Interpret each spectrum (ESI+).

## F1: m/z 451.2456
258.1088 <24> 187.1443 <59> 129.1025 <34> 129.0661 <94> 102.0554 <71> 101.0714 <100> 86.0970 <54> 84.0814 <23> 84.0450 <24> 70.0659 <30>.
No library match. No confident formula. Fragments with one fitting formula: 129.0661 C5H9N2O2+, 102.0554 C4H8NO2+, 101.0714 C4H9N2O+, 86.0970 C5H12N+, 84.0814 C5H10N+, 84.0450 C4H6NO+, 70.0659 C4H8N+. Often a marker: 86.0970 (leucine or isoleucine immonium), 84.0814 (lysine or pipecolate immonium), 84.0450 (glutamate or glutamine fragment); isomers are possible. Retention time: 7.4 min.

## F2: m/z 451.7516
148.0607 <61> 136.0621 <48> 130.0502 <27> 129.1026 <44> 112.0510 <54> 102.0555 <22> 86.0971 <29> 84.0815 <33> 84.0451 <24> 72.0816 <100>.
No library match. No confident formula. Fragments with one fitting formula: 130.0502 C5H8NO3+, 112.0510 C4H6N3O+, 102.0555 C4H8NO2+, 86.0971 C5H12N+, 84.0815 C5H10N+, 84.0451 C4H6NO+, 72.0816 C4H10N+. Often a marker: 86.0971 (leucine or isoleucine immonium), 84.0815 (lysine or pipecolate immonium), 84.0451 (glutamate or glutamine fragment); isomers are possible. Retention time: 7.6 min.

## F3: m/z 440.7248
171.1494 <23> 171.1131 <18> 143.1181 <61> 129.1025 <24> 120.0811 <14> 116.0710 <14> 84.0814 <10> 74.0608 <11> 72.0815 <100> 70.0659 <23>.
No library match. No confident formula. Fragments with one fitting formula: 120.0811 C8H10N+, 116.0710 C5H10NO2+, 84.0814 C5H10N+, 74.0608 C3H8NO+, 72.0815 C4H10N+, 70.0659 C4H8N+. Often a marker: 70.0659 (proline immonium); isomers are possible. Retention time: 7.7 min.

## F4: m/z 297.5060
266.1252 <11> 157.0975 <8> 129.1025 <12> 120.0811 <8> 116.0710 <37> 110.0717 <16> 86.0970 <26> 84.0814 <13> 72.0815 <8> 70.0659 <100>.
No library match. No confident formula. Fragments with one fitting formula: 86.0970 C5H12N+, 84.0814 C5H10N+, 72.0815 C4H10N+, 70.0659 C4H8N+. Often a marker: 86.0970 (leucine or isoleucine immonium), 70.0659 (proline immonium); isomers are possible. Retention time: 7.7 min.

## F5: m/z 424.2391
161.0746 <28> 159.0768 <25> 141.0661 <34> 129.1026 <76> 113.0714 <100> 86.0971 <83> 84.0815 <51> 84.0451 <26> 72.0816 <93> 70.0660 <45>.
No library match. No confident formula. Fragments with one fitting formula: 159.0768 C6H11N2O3+, 141.0661 C6H9N2O2+, 113.0714 C5H9N2O+, 86.0971 C5H12N+, 84.0815 C5H10N+, 84.0451 C4H6NO+, 72.0816 C4H10N+, 70.0660 C4H8N+. Often a marker: 86.0971 (leucine or isoleucine immonium), 84.0815 (lysine or pipecolate immonium), 84.0451 (glutamate or glutamine fragment); isomers are possible. Retention time: 7.8 min.

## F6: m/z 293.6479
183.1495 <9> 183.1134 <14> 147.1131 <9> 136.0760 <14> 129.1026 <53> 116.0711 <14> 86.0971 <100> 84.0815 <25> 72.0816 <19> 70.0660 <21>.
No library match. No confident formula. Fragments with one fitting formula: 86.0971 C5H12N+, 84.0815 C5H10N+, 72.0816 C4H10N+, 70.0660 C4H8N+. Often a marker: 86.0971 (leucine or isoleucine immonium), 84.0815 (lysine or pipecolate immonium), 70.0660 (proline immonium); isomers are possible. Retention time: 7.5 min.

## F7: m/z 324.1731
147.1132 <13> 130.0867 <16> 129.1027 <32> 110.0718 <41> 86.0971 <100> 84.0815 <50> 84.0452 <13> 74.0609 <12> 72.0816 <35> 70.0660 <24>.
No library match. No confident formula. Fragments with one fitting formula: 147.1132 C6H15N2O2+, 110.0718 C5H8N3+, 86.0971 C5H12N+, 84.0815 C5H10N+, 84.0452 C4H6NO+, 74.0609 C3H8NO+, 72.0816 C4H10N+, 70.0660 C4H8N+. Often a marker: 110.0718 (histidine immonium), 86.0971 (leucine or isoleucine immonium), 84.0815 (lysine or pipecolate immonium); isomers are possible. Retention time: 7.4 min.

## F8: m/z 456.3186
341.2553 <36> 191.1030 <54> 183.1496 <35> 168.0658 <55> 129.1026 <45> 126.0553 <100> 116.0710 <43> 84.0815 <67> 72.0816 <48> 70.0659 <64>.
Tentative composition C22H42N5O5+. Retention time: 7.6 min.
Assigned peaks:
  341.2553 = C17H33N4O3+ (loss of C5H9NO2)
  191.1030 = C7H15N2O4+
  183.1496 = C10H19N2O+
  168.0658 = C8H10NO3+
  129.1026 = C6H13N2O+
  126.0553 = C6H8NO2+
  116.0710 = C5H10NO2+
  84.0815 = C5H10N+
  72.0816 = C4H10N+
  70.0659 = C4H8N+

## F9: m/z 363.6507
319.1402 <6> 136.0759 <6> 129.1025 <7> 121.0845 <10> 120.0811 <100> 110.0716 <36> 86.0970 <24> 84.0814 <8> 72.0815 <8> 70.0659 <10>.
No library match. No confident formula. Fragments with one fitting formula: 120.0811 C8H10N+, 110.0716 C5H8N3+, 86.0970 C5H12N+, 84.0814 C5H10N+, 72.0815 C4H10N+, 70.0659 C4H8N+. Often a marker: 120.0811 (phenylalanine immonium), 110.0716 (histidine immonium), 86.0970 (leucine or isoleucine immonium); isomers are possible. Retention time: 7.8 min.

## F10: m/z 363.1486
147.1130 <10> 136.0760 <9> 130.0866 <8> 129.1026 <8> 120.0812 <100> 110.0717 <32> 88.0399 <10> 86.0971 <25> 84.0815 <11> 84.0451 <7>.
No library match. Candidate ion formulas, none certain: C17H23N4O3S+ (score 0.34, explains 89%). Fragments with one fitting formula: 147.1130 C6H15N2O2+, 120.0812 C8H10N+, 110.0717 C5H8N3+, 88.0399 C3H6NO2+, 86.0971 C5H12N+, 84.0815 C5H10N+, 84.0451 C4H6NO+. Often a marker: 120.0812 (phenylalanine immonium), 110.0717 (histidine immonium), 86.0971 (leucine or isoleucine immonium); isomers are possible. Retention time: 7.8 min.

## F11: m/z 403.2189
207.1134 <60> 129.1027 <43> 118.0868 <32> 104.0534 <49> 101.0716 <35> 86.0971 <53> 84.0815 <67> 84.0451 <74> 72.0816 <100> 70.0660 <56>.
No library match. Candidate ion formulas, none certain: C17H31N4O7+ (score 0.23, explains 94%). Fragments with one fitting formula: 118.0868 C5H12NO2+, 101.0716 C4H9N2O+, 86.0971 C5H12N+, 84.0815 C5H10N+, 84.0451 C4H6NO+, 72.0816 C4H10N+, 70.0660 C4H8N+. Often a marker: 86.0971 (leucine or isoleucine immonium), 84.0815 (lysine or pipecolate immonium), 84.0451 (glutamate or glutamine fragment); isomers are possible. Retention time: 7.5 min.

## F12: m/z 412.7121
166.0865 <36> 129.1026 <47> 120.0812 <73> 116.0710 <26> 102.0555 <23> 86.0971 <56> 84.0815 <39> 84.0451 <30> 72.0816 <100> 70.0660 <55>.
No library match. No confident formula. Fragments with one fitting formula: 120.0812 C8H10N+, 116.0710 C5H10NO2+, 102.0555 C4H8NO2+, 86.0971 C5H12N+, 84.0815 C5H10N+, 84.0451 C4H6NO+, 72.0816 C4H10N+, 70.0660 C4H8N+. Often a marker: 120.0812 (phenylalanine immonium), 86.0971 (leucine or isoleucine immonium), 84.0815 (lysine or pipecolate immonium); isomers are possible. Retention time: 7.7 min.

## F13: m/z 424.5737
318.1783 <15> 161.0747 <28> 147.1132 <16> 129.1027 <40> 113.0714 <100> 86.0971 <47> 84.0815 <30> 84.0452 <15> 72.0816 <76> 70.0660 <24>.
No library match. No confident formula. Fragments with one fitting formula: 147.1132 C6H15N2O2+, 113.0714 C5H9N2O+, 86.0971 C5H12N+, 84.0815 C5H10N+, 84.0452 C4H6NO+, 72.0816 C4H10N+, 70.0660 C4H8N+. Often a marker: 86.0971 (leucine or isoleucine immonium), 84.0815 (lysine or pipecolate immonium), 70.0660 (proline immonium); isomers are possible. Retention time: 7.8 min.

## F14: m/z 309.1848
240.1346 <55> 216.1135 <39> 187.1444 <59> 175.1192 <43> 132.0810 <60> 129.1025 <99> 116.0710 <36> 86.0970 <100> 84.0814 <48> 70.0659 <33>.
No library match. No confident formula. Fragments with one fitting formula: 132.0810 C9H10N+, 116.0710 C5H10NO2+, 86.0970 C5H12N+, 84.0814 C5H10N+, 70.0659 C4H8N+. Often a marker: 86.0970 (leucine or isoleucine immonium), 84.0814 (lysine or pipecolate immonium), 70.0659 (proline immonium); isomers are possible. Retention time: 7.6 min.

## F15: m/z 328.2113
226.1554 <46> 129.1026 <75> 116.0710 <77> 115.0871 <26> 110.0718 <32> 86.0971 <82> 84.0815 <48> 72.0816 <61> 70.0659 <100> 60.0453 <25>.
Tentative composition C17H30NO5+. The call may need more than this one scan. Retention time: 7.5 min.

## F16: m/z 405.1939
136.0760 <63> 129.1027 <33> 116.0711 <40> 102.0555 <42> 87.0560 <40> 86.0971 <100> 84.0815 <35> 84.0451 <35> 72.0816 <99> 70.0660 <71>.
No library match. No confident formula. Fragments with one fitting formula: 116.0711 C5H10NO2+, 102.0555 C4H8NO2+, 87.0560 C3H7N2O+, 86.0971 C5H12N+, 84.0815 C5H10N+, 84.0451 C4H6NO+, 72.0816 C4H10N+, 70.0660 C4H8N+. Often a marker: 86.0971 (leucine or isoleucine immonium), 84.0815 (lysine or pipecolate immonium), 84.0451 (glutamate or glutamine fragment); isomers are possible. Retention time: 7.7 min.

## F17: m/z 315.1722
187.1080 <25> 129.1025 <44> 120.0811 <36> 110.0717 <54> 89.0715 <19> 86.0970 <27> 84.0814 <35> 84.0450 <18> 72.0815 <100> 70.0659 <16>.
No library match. No confident formula. Fragments with one fitting formula: 120.0811 C8H10N+, 110.0717 C5H8N3+, 89.0715 C3H9N2O+, 86.0970 C5H12N+, 84.0814 C5H10N+, 84.0450 C4H6NO+, 72.0815 C4H10N+, 70.0659 C4H8N+. Often a marker: 120.0811 (phenylalanine immonium), 110.0717 (histidine immonium), 86.0970 (leucine or isoleucine immonium); isomers are possible. Retention time: 7.6 min.

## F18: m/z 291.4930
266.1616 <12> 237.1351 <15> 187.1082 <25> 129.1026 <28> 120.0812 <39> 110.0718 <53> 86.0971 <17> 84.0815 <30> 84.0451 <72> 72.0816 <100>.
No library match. No confident formula. Fragments with one fitting formula: 86.0971 C5H12N+, 84.0815 C5H10N+, 84.0451 C4H6NO+, 72.0816 C4H10N+. Often a marker: 86.0971 (leucine or isoleucine immonium), 84.0815 (lysine or pipecolate immonium), 84.0451 (glutamate or glutamine fragment); isomers are possible. Retention time: 7.5 min.

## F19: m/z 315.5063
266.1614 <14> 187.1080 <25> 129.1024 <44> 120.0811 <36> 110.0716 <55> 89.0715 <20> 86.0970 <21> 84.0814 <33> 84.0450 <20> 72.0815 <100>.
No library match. No confident formula. Fragments with one fitting formula: 110.0716 C5H8N3+, 89.0715 C3H9N2O+, 86.0970 C5H12N+, 84.0814 C5H10N+, 84.0450 C4H6NO+, 72.0815 C4H10N+. Often a marker: 110.0716 (histidine immonium), 86.0970 (leucine or isoleucine immonium), 84.0814 (lysine or pipecolate immonium); isomers are possible. Retention time: 7.6 min.

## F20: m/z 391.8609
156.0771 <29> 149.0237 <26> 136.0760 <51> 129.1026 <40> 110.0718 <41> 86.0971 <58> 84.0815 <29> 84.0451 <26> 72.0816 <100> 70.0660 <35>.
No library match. No confident formula. Fragments with one fitting formula: 156.0771 C6H10N3O2+, 110.0718 C5H8N3+, 86.0971 C5H12N+, 84.0815 C5H10N+, 84.0451 C4H6NO+, 72.0816 C4H10N+, 70.0660 C4H8N+. Often a marker: 110.0718 (histidine immonium), 86.0971 (leucine or isoleucine immonium), 84.0815 (lysine or pipecolate immonium); isomers are possible. Retention time: 7.4 min.

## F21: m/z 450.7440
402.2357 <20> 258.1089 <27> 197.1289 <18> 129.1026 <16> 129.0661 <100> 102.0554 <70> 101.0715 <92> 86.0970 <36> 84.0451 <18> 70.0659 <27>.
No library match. No confident formula. Fragments with one fitting formula: 129.0661 C5H9N2O2+, 102.0554 C4H8NO2+, 101.0715 C4H9N2O+, 86.0970 C5H12N+, 84.0451 C4H6NO+, 70.0659 C4H8N+. Often a marker: 86.0970 (leucine or isoleucine immonium), 84.0451 (glutamate or glutamine fragment), 70.0659 (proline immonium); isomers are possible. Retention time: 7.3 min.

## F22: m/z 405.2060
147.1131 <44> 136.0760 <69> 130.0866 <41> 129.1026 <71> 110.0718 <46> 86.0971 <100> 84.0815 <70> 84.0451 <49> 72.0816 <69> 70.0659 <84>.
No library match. No confident formula. Fragments with one fitting formula: 147.1131 C6H15N2O2+, 110.0718 C5H8N3+, 86.0971 C5H12N+, 84.0815 C5H10N+, 84.0451 C4H6NO+, 72.0816 C4H10N+, 70.0659 C4H8N+. Often a marker: 110.0718 (histidine immonium), 86.0971 (leucine or isoleucine immonium), 84.0815 (lysine or pipecolate immonium); isomers are possible. Retention time: 7.5 min.

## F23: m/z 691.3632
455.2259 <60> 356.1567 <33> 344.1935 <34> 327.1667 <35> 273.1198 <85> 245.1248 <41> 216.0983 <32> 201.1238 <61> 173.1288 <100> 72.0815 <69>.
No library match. No confident formula. Fragments with one fitting formula: 72.0815 C4H10N+. Retention time: 7.6 min.

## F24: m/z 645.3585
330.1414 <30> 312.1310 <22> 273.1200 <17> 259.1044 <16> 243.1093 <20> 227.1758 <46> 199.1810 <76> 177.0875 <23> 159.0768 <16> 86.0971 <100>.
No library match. No confident formula. Fragments with one fitting formula: 159.0768 C6H11N2O3+, 86.0971 C5H12N+. Often a marker: 86.0971 (leucine or isoleucine immonium); isomers are possible. Retention time: 7.8 min.

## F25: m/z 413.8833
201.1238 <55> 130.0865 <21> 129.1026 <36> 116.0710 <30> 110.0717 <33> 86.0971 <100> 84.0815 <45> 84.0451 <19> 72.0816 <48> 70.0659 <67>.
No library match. No confident formula. Fragments with one fitting formula: 116.0710 C5H10NO2+, 110.0717 C5H8N3+, 86.0971 C5H12N+, 84.0815 C5H10N+, 84.0451 C4H6NO+, 72.0816 C4H10N+, 70.0659 C4H8N+. Often a marker: 110.0717 (histidine immonium), 86.0971 (leucine or isoleucine immonium), 84.0815 (lysine or pipecolate immonium); isomers are possible. Retention time: 7.4 min.

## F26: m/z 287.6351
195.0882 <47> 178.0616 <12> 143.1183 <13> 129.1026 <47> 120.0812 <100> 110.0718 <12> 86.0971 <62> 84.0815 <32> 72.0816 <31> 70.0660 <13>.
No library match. No confident formula. Fragments with one fitting formula: 86.0971 C5H12N+, 84.0815 C5H10N+, 72.0816 C4H10N+, 70.0660 C4H8N+. Often a marker: 86.0971 (leucine or isoleucine immonium), 84.0815 (lysine or pipecolate immonium); isomers are possible. Retention time: 7.9 min.

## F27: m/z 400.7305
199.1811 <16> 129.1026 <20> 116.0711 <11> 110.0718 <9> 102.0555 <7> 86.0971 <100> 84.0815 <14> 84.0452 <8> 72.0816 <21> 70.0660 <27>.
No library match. No confident formula. Fragments with one fitting formula: 116.0711 C5H10NO2+, 110.0718 C5H8N3+, 102.0555 C4H8NO2+, 86.0971 C5H12N+, 84.0815 C5H10N+, 84.0452 C4H6NO+, 72.0816 C4H10N+, 70.0660 C4H8N+. Often a marker: 86.0971 (leucine or isoleucine immonium), 70.0660 (proline immonium); isomers are possible. Retention time: 7.4 min.

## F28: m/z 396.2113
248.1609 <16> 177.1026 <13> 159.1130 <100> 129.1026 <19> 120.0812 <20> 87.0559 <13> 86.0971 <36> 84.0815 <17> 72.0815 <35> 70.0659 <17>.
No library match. No confident formula. Fragments with one fitting formula: 120.0812 C8H10N+, 87.0559 C3H7N2O+, 86.0971 C5H12N+, 84.0815 C5H10N+, 72.0815 C4H10N+, 70.0659 C4H8N+. Often a marker: 120.0812 (phenylalanine immonium), 86.0971 (leucine or isoleucine immonium), 84.0815 (lysine or pipecolate immonium); isomers are possible. Retention time: 7.6 min.

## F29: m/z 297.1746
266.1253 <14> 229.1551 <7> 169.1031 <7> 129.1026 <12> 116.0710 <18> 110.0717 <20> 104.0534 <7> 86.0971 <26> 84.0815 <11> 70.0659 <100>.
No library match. Candidate ion formulas, none certain: C14H25N4OS+ (score 0.08, explains 70%). Fragments with one fitting formula: 110.0717 C5H8N3+, 86.0971 C5H12N+, 84.0815 C5H10N+, 70.0659 C4H8N+. Often a marker: 110.0717 (histidine immonium), 86.0971 (leucine or isoleucine immonium), 70.0659 (proline immonium); isomers are possible. Retention time: 7.7 min.

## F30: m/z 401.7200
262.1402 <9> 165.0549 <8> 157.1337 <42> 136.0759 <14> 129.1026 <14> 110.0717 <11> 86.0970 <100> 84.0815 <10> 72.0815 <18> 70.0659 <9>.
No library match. No confident formula. Fragments with one fitting formula: 110.0717 C5H8N3+, 86.0970 C5H12N+, 84.0815 C5H10N+, 72.0815 C4H10N+, 70.0659 C4H8N+. Often a marker: 86.0970 (leucine or isoleucine immonium); isomers are possible. Retention time: 7.3 min.

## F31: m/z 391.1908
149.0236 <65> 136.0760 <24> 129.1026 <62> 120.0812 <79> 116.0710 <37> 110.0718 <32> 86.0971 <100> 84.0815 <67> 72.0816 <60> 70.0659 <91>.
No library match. No confident formula. Fragments with one fitting formula: 120.0812 C8H10N+, 116.0710 C5H10NO2+, 110.0718 C5H8N3+, 86.0971 C5H12N+, 84.0815 C5H10N+, 72.0816 C4H10N+, 70.0659 C4H8N+. Often a marker: 120.0812 (phenylalanine immonium), 110.0718 (histidine immonium), 86.0971 (leucine or isoleucine immonium); isomers are possible. Retention time: 7.5 min.

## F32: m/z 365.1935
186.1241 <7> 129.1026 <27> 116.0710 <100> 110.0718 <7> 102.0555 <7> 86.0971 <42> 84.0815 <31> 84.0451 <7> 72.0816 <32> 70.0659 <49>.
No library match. Candidate ion formulas, none certain: C16H25N6O4+ (score 0.17, explains 94%). Fragments with one fitting formula: 116.0710 C5H10NO2+, 110.0718 C5H8N3+, 102.0555 C4H8NO2+, 86.0971 C5H12N+, 84.0815 C5H10N+, 84.0451 C4H6NO+, 72.0816 C4H10N+, 70.0659 C4H8N+. Often a marker: 86.0971 (leucine or isoleucine immonium), 84.0815 (lysine or pipecolate immonium), 70.0659 (proline immonium); isomers are possible. Retention time: 7.7 min.

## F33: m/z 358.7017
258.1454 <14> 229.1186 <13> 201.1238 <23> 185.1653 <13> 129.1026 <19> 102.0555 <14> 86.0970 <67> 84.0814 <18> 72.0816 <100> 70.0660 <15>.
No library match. No confident formula. Fragments with one fitting formula: 102.0555 C4H8NO2+, 86.0970 C5H12N+, 84.0814 C5H10N+, 72.0816 C4H10N+, 70.0660 C4H8N+. Often a marker: 86.0970 (leucine or isoleucine immonium), 84.0814 (lysine or pipecolate immonium); isomers are possible. Retention time: 7.5 min.

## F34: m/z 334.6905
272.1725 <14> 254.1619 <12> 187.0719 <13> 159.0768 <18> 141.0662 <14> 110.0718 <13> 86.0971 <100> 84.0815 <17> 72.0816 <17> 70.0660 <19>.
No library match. No confident formula. Fragments with one fitting formula: 110.0718 C5H8N3+, 86.0971 C5H12N+, 84.0815 C5H10N+, 72.0816 C4H10N+, 70.0660 C4H8N+. Often a marker: 86.0971 (leucine or isoleucine immonium), 84.0815 (lysine or pipecolate immonium), 70.0660 (proline immonium); isomers are possible. Retention time: 7.9 min.

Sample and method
Source: Mus musculus
Instrument: Q-Exactive
Study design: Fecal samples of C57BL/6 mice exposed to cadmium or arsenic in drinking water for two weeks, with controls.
Material: feces
Strain: C57BL/6
Time: 2 weeks exposure
Medium: drinking water
Method: nanoLC Q-Exactive positive DDA
Dataset: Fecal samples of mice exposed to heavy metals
